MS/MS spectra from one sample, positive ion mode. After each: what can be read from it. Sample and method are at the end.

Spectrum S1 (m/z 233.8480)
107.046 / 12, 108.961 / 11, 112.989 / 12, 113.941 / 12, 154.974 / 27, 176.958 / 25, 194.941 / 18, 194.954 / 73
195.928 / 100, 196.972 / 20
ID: Reads as inorganic or metal-containing ion. Confidence 0.65. tR 5.1 min.

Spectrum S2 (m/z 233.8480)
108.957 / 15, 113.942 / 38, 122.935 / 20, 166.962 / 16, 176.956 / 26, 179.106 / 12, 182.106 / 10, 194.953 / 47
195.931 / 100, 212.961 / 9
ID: Reads as inorganic or metal-containing ion. Confidence 0.65. tR 5.1 min.

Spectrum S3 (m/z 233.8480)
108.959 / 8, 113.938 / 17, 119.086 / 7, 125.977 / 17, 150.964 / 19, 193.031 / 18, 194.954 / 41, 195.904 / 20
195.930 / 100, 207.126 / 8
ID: Best ion formula, uncertain: C4BrCl2NNa+. This scan alone may not settle the call. Some main peaks are unassigned, so the spectrum may be mixed. tR 5.1 min.

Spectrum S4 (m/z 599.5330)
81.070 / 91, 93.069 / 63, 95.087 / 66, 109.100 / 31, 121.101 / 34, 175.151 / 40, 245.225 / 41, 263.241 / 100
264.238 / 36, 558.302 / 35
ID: No annotation. tR 5.1 min.

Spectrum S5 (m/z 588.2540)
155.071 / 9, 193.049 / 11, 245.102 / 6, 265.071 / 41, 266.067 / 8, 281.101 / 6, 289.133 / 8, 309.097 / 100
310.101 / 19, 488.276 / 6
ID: Formula candidates: C22H43N3O13P+ (91% of fragment height). tR 5.1 min.

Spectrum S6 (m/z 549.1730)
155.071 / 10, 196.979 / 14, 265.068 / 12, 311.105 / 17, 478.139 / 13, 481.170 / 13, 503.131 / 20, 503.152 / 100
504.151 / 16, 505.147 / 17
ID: Losses from the precursor: CH3NO to 504.151, C2H6O to 503.131. tR 5.1 min.

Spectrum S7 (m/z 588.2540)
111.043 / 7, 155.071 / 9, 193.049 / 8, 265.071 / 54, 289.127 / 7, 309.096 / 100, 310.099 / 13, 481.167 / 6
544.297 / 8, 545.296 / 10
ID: Formula candidates: C22H43N3O13P+ (84% of fragment height). tR 5.1 min.

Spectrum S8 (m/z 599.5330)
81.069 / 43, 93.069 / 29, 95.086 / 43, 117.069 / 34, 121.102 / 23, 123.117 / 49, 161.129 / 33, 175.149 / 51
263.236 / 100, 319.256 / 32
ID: No confident match or formula. tR 5.1 min.

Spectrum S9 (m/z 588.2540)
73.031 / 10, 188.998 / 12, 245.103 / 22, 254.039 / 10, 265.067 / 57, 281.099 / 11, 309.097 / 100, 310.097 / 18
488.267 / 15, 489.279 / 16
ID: Formula candidates: C22H43N3O13P+ (84% of fragment height). tR 5.2 min.

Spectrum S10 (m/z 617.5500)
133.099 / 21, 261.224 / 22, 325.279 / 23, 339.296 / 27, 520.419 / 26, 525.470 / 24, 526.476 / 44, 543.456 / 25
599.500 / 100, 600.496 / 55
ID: Not annotated. tR 5.2 min.

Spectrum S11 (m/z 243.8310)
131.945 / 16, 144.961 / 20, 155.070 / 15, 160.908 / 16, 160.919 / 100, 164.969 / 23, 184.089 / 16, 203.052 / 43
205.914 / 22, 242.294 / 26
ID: Not annotated. tR 5.2 min.

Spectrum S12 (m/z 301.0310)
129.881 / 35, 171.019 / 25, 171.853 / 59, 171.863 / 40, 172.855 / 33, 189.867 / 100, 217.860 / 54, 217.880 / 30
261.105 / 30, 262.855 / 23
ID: Reads as inorganic or metal-containing ion. Confidence 0.65. tR 5.2 min.

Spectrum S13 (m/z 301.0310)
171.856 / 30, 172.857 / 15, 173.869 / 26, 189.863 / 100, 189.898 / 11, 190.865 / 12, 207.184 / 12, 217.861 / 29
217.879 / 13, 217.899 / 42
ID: Reads as inorganic or metal-containing ion. Confidence 0.65. tR 5.2 min.

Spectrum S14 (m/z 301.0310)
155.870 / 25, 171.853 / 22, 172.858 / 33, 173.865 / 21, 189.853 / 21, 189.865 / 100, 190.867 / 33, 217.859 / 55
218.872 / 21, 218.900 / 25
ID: Reads as inorganic or metal-containing ion. Confidence 0.65. tR 5.2 min.

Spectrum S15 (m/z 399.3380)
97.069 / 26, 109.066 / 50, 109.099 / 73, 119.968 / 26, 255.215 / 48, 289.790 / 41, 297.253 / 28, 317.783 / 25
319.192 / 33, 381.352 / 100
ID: No confident match or formula. tR 5.2 min.

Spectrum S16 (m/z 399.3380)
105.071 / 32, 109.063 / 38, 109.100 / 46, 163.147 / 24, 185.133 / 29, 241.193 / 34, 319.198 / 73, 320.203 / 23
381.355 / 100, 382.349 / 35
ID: Unassigned. tR 5.3 min.

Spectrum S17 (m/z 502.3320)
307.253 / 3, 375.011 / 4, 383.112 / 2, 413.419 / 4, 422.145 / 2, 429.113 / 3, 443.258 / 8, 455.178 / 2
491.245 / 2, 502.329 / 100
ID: Losses from the precursor: C3H9N to 443.258. tR 5.3 min.

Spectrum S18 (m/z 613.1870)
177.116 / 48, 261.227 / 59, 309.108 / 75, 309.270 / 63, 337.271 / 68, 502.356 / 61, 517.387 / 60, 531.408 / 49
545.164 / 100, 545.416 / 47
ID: Unassigned. tR 5.4 min.

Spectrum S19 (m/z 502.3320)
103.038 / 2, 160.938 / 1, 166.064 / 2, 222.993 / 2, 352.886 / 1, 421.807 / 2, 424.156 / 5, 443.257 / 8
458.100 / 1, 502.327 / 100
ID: Losses from the precursor: C3H9N to 443.257. tR 5.4 min.

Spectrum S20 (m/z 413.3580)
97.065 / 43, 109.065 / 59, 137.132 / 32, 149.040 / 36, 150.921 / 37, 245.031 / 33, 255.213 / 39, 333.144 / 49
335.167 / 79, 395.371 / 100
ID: Not annotated. tR 5.4 min.

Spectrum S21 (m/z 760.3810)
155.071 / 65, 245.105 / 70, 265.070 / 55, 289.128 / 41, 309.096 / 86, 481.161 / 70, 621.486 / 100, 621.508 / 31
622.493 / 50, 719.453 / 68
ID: No annotation. tR 5.4 min.

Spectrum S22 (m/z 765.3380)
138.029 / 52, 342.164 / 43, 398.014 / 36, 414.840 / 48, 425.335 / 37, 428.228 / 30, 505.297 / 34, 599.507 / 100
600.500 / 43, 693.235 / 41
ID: No annotation. tR 5.4 min.

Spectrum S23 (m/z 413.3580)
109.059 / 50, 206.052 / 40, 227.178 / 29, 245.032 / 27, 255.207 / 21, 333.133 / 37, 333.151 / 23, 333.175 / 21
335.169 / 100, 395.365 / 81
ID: Unassigned. tR 5.4 min.

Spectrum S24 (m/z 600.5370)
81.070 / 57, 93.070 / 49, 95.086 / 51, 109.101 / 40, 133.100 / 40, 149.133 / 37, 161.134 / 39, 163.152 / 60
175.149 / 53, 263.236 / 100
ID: Unknown. tR 5.5 min.

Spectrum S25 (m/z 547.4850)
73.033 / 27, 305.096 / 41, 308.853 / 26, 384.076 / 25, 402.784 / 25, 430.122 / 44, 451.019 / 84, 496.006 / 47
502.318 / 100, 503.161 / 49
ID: Best ion formula, uncertain: C32H68O4P+. Some main peaks are unassigned, so the spectrum may be mixed. tR 5.5 min.

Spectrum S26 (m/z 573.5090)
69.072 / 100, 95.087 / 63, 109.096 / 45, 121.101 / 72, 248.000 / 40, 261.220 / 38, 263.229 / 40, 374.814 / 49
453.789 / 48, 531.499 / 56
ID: Losses from the precursor: C2H2O to 531.499. tR 5.5 min.

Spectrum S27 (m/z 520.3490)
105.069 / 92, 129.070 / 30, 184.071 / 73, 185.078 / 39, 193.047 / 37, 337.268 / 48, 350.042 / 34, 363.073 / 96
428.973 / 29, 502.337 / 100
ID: Losses from the precursor: H2O to 502.337. tR 5.5 min.

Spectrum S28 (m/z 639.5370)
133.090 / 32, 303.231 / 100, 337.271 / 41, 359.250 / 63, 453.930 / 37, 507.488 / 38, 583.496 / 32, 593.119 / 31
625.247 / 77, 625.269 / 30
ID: Best ion formula, uncertain: C42H71O4+. tR 5.5 min.

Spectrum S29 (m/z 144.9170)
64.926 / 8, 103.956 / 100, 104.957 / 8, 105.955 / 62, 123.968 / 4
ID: Reads as inorganic or metal-containing ion. Confidence 0.80. tR 5.6 min.

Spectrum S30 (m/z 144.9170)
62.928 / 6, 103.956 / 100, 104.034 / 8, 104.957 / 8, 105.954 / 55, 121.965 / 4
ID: Reads as inorganic or metal-containing ion. Confidence 0.80. tR 5.6 min.

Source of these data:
Instrument: Xevo TQ MS
Study design: Pure cultures of the hyperparasitic fungus Lecanicillium psalliotae were grown on different solid substrates (oats, brown rice, white rice, coffee) to compare their metabolite profiles. Runs include blanks and a pooled QC.
Sample: run type: blank
Study: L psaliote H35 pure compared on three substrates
